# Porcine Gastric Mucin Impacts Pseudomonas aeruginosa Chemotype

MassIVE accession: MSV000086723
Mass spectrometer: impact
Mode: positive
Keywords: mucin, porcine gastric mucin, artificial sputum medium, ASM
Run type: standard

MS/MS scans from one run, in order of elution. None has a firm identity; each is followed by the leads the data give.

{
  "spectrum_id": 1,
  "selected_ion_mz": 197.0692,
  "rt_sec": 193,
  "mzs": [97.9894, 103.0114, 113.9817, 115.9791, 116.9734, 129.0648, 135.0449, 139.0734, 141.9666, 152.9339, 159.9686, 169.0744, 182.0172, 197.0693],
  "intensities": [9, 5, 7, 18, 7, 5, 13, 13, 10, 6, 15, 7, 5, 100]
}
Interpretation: Neutral losses: CO to 169.0744.

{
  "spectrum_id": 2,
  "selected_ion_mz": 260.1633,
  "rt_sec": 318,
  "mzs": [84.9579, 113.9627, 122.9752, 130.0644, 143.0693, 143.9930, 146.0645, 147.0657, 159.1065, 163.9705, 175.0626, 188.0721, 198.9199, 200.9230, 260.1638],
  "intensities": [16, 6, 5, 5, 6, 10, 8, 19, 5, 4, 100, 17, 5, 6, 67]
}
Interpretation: [M+H]+ of C16H21NO2; a weak lead is 2-heptyl-3-hydroxy-4(1H)-Quinolone, CCCCCCCc1nc2ccccc2c(O)c1O or something close to it. A better scan would help confirm this. (p = 0.66).
Structure candidates for C16H21NO2 [M+H]+, most likely first: 2-heptyl-3-hydroxy-4(1H)-Quinolone, CCCCCCCc1nc2ccccc2c(O)c1O: 0.36; something else: 0.64
Peak formulas, by exact mass: m/z 260.1638 C16H22NO2+ (precursor); m/z 175.0626 C10H9NO2+•; m/z 130.0644 C9H8N+

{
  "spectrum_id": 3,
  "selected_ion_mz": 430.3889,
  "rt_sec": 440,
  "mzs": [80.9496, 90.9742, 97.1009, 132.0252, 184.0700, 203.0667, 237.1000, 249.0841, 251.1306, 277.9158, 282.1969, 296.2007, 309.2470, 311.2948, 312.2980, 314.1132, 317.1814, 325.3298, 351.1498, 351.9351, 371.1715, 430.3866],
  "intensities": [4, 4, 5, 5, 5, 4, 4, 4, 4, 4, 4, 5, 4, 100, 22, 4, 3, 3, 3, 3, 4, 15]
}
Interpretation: Candidate ion formulas, none certain: C25H52NO4+ (score 0.10, explains 24%).

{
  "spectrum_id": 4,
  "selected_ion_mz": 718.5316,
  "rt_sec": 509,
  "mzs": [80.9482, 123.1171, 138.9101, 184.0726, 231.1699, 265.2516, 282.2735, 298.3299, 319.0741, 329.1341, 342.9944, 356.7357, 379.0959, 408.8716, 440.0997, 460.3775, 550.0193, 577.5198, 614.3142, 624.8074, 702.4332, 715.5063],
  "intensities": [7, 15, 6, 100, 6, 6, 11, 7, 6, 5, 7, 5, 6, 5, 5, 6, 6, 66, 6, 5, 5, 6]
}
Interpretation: The ion is C39H77NO8P+. A better scan would help confirm this. (p = 0.92).
Peak formulas, by exact mass: m/z 577.5198 C37H69O4+; m/z 329.1341 C12H26O8P+; m/z 265.2516 C18H33O+; m/z 184.0726 C5H15NO4P+; m/z 123.1171 C9H15+

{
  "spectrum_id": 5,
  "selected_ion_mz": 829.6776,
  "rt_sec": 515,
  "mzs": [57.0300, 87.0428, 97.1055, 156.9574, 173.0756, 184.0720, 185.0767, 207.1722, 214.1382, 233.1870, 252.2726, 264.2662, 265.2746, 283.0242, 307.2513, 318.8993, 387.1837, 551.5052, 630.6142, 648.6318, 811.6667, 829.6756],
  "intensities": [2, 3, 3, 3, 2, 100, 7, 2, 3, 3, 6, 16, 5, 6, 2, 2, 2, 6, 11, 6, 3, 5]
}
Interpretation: Best ion formula, uncertain: C47H94N2O7P+. (p = 0.80).
Peak formulas, by exact mass: m/z 829.6756 C47H94N2O7P+ (precursor); m/z 630.6142 C42H80NO2+; m/z 184.0720 C5H15NO4P+

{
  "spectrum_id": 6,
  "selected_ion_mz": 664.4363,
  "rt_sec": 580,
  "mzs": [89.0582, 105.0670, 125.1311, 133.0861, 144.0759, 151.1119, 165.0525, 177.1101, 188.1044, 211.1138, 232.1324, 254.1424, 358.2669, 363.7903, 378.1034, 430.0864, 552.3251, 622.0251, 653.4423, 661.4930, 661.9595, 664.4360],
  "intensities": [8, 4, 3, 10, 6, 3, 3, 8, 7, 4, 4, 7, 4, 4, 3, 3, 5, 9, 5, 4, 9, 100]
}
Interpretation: Fragments with one fitting formula: 151.1119 C10H15O+, 144.0759 C5H10N3O2+, 133.0861 C6H13O3+. Commonly read as 133.0861 (polyethylene glycol unit), though other structures fit.

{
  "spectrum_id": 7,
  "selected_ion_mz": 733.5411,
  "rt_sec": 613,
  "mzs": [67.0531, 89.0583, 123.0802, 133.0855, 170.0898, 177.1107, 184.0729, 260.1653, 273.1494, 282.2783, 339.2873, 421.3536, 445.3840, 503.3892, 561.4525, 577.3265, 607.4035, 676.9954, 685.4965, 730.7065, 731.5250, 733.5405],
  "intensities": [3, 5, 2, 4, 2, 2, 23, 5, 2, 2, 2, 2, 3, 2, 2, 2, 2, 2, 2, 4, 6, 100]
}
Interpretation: Fragments with one fitting formula: 133.0855 C6H13O3+, 123.0802 C8H11O+. Commonly read as 133.0855 (polyethylene glycol unit), though other structures fit.

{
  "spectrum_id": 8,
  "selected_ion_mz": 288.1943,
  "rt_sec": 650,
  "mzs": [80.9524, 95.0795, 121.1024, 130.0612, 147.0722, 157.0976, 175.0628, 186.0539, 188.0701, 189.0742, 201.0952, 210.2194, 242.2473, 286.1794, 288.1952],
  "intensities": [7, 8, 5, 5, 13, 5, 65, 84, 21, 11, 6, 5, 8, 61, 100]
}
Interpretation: Best ion formula, uncertain: C18H26NO2+. This spectrum alone may not be enough to confirm it.
